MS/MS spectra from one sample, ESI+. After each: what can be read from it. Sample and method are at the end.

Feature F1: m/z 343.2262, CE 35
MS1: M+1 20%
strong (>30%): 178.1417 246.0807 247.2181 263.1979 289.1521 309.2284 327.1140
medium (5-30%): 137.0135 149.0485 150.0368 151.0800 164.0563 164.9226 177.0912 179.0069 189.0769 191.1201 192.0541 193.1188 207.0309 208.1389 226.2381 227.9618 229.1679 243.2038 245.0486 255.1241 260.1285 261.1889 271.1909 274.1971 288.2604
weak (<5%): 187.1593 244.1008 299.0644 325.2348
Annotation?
Best ion formula, uncertain: C22H31O3+. A better scan would help confirm this. Much of the strong signal is not assigned to this ion. Eluted at 5079 s.

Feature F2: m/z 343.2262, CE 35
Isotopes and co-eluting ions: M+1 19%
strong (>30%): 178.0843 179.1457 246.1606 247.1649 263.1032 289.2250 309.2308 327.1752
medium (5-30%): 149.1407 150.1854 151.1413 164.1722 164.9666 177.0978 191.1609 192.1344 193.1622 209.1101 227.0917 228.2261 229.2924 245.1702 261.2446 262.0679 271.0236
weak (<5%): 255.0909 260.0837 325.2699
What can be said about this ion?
Best ion formula, uncertain: C22H31O3+. A better scan would help confirm this. Much of the strong signal is not assigned to this ion. Eluted at 5080 s.

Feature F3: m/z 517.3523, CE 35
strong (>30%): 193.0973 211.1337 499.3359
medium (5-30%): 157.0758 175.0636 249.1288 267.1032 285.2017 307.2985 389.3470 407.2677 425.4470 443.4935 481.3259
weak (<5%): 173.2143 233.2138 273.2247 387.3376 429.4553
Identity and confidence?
Best ion formula, uncertain: C31H49O6+. The spectrum may be mixed. Eluted at 5081 s.

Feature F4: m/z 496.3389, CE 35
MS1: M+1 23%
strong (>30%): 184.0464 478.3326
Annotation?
Best ion formula, uncertain: C24H51NO7P+. A better scan would help confirm this. Eluted at 5082 s.

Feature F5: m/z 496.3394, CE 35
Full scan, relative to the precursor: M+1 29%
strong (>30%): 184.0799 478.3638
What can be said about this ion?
Best ion formula, uncertain: C24H51NO7P+. A better scan would help confirm this. Eluted at 5084 s.

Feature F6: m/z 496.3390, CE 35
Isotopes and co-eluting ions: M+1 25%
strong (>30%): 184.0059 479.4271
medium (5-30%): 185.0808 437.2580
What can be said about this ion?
Best ion formula, uncertain: C24H51NO7P+. A better scan would help confirm this. Eluted at 5097 s.

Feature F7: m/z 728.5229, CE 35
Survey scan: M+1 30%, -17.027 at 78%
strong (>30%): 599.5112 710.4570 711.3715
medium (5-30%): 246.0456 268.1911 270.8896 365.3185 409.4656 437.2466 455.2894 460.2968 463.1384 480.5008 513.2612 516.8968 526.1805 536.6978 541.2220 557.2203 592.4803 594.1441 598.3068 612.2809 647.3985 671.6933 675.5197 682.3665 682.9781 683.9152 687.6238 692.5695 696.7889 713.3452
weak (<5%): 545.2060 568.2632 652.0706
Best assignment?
Best ion formula, uncertain: C40H75NO8P+. Much of the strong signal is not assigned to this ion. Eluted at 5099 s.

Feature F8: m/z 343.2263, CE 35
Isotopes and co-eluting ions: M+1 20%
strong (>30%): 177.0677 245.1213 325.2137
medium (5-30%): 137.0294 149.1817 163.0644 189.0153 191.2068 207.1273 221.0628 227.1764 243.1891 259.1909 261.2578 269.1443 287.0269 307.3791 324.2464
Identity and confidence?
Best ion formula, uncertain: C22H31O3+. Much of the strong signal is not assigned to this ion. Eluted at 5100 s.

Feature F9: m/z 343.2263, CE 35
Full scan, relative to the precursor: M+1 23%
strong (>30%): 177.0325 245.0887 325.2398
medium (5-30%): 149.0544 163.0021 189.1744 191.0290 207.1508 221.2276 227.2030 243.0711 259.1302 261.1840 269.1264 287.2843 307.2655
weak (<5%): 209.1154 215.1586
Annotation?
Best ion formula, uncertain: C22H31O3+. Much of the strong signal is not assigned to this ion. Eluted at 5102 s.

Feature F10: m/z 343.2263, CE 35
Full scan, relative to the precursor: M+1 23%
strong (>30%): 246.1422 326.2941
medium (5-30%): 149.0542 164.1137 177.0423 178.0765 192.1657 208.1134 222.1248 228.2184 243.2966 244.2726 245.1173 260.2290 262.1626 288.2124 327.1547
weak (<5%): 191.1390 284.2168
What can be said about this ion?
Best ion formula, uncertain: C22H31O3+. A better scan would help confirm this. Much of the strong signal is not assigned to this ion. Eluted at 5103 s.

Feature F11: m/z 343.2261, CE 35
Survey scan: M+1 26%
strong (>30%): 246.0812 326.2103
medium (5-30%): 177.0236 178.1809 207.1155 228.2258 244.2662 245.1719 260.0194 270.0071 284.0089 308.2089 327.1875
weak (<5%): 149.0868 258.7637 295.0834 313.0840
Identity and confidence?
Best ion formula, uncertain: C22H31O3+. A better scan would help confirm this. Much of the strong signal is not assigned to this ion. Eluted at 5105 s.

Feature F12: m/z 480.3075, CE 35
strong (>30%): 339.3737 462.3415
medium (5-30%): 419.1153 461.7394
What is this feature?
Best ion formula, uncertain: C23H47NO7P+. A better scan would help confirm this. Much of the strong signal is not assigned to this ion. The spectrum may be mixed. Eluted at 5126 s.

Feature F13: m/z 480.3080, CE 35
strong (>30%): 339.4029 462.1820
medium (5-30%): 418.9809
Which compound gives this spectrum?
Best ion formula, uncertain: C23H47NO7P+. A better scan would help confirm this. Much of the strong signal is not assigned to this ion. The spectrum may be mixed. Eluted at 5128 s.

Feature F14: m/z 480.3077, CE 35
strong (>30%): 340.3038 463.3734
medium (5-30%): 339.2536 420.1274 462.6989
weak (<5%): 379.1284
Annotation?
Best ion formula, uncertain: C23H47NO7P+. Much of the strong signal is not assigned to this ion. The spectrum may be mixed. Eluted at 5132 s.

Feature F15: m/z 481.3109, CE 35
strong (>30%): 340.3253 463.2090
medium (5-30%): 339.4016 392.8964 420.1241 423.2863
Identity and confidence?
Best ion formula, uncertain: C23H47NO7P+. The selected precursor is its M+1 isotope peak. The spectrum may be mixed. Eluted at 5135 s.

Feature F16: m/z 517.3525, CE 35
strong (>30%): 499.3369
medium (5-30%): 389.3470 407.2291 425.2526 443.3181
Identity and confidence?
Best ion formula, uncertain: C31H49O6+. The spectrum may be mixed. Eluted at 5148 s.

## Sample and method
Listed for the study as a whole: Petroselinum crispum, blank sample
Acquired on: LTQ-FT (Thermo Fisher Scientific)
Sample: tissue: shoot; cultivar: Paramount; treatment: greenhouse grown
Dataset: LC-MS analysis of parsley
